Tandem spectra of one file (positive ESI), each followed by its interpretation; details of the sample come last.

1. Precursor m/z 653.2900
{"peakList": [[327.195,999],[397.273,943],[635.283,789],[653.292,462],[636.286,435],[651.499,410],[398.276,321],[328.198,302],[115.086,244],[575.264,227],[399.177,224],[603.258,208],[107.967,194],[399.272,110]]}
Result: Small ions: 115.086 C5H11N2O+. Retention time: 19.1 min.

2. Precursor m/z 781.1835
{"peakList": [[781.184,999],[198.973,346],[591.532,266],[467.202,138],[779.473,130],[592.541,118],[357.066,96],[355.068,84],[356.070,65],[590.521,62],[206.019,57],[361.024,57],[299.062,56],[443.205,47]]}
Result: Not annotated. Retention time: 19.4 min.

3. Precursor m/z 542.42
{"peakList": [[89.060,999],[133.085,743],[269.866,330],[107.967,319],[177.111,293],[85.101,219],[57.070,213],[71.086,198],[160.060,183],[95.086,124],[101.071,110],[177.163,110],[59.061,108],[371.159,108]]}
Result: Small ions: 101.071 C4H9N2O+, 95.086 C7H11+, 89.060 C4H9O2+, 85.101 C6H13+, 71.086 C5H11+, 59.061 C2H7N2+, 57.070 C4H9+. Retention time: 19.0 min.

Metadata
Organism or sample type: Nostoc punctiforme
Instrument: Q Exactive
Preparation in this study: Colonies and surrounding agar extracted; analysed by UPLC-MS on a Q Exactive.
Run details: genotype: pks2 knockout; strain: ATCC 29133 (PCC 73102); extract: agar surrounding colonies
Project: Nostoc punctiforme ATCC 29133
MassIVE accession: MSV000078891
